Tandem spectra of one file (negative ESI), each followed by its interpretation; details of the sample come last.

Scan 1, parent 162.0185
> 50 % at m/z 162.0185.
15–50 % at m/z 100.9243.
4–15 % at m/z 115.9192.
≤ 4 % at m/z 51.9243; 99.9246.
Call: Likely inorganic or metal-containing ion. The spectrum may be mixed. Retention time: 30.3 min. Collision energy 21.5.

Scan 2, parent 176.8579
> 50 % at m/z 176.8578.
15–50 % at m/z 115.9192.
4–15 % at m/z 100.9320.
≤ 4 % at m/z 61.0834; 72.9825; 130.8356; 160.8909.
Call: Likely inorganic or metal-containing ion. This scan alone may not settle the call. Retention time: 30.3 min. Collision energy 21.5.

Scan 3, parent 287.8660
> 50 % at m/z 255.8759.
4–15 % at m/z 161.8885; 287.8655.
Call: Likely inorganic or metal-containing ion. This scan alone may not settle the call. Retention time: 30.3 min. Collision energy 21.5.

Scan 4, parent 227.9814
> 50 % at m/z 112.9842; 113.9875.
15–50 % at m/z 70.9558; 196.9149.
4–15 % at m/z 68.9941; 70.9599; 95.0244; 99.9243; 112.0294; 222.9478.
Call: Likely inorganic or metal-containing ion. Retention time: 30.3 min. Collision energy 21.5.

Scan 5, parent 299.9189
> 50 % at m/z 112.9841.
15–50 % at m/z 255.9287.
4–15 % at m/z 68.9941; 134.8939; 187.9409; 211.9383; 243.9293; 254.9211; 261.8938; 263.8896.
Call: Likely inorganic or metal-containing ion. Retention time: 30.3 min. Collision energy 21.5.

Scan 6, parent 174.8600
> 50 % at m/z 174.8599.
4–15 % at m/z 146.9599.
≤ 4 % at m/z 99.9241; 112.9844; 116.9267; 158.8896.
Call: Likely inorganic or metal-containing ion. Retention time: 30.3 min. Collision energy 21.5.

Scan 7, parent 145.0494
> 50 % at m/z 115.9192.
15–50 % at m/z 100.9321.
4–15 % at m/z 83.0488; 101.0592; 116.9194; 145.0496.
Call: Likely inorganic or metal-containing ion. The spectrum may be mixed. Retention time: 30.3 min. Collision energy 21.5.

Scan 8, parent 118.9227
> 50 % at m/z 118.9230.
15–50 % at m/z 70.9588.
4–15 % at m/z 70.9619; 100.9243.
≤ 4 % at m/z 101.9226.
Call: Likely inorganic or metal-containing ion. The spectrum may be mixed. Retention time: 30.3 min. Collision energy 21.5.

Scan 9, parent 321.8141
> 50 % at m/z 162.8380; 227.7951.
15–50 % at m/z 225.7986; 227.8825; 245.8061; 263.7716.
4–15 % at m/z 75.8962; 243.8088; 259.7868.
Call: Likely inorganic or metal-containing ion. Retention time: 30.3 min. Collision energy 21.5.

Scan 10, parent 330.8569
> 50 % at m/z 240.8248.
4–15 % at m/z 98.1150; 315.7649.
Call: Likely inorganic or metal-containing ion. This scan alone may not settle the call. Retention time: 30.3 min. Collision energy 21.5.

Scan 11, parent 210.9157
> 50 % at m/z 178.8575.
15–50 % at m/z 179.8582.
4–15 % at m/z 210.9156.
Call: Likely inorganic or metal-containing ion. The spectrum may be mixed. Retention time: 30.3 min. Collision energy 21.5.

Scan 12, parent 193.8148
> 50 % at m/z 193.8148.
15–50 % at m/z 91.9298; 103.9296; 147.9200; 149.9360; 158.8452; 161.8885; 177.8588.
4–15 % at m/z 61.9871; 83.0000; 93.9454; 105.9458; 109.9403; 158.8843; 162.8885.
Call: Likely inorganic or metal-containing ion. The spectrum may be mixed. Retention time: 30.3 min. Collision energy 21.5.

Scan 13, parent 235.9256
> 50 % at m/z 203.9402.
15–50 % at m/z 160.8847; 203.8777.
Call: Likely inorganic or metal-containing ion. Retention time: 30.3 min. Collision energy 21.5.

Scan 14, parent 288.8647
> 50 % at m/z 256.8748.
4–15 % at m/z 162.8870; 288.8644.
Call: Likely inorganic or metal-containing ion. Retention time: 30.3 min. Collision energy 21.5.

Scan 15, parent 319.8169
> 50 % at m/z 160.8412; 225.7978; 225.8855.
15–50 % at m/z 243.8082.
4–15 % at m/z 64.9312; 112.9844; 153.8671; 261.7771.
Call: Likely inorganic or metal-containing ion. Retention time: 30.3 min. Collision energy 21.5.

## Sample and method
Source: Solanum lycopersicum
Instrument: Thermo Q Exactive Plus Orbitrap
Preparation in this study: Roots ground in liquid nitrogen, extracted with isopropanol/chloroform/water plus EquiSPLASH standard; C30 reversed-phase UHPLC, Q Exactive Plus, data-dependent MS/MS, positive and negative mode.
This injection: extract: isopropanol/chloroform/methanol lipid extraction; method: C30 reversed phase, negative mode; treatment: control (no waterlogging); strain: Moneymaker; material: roots
Dataset: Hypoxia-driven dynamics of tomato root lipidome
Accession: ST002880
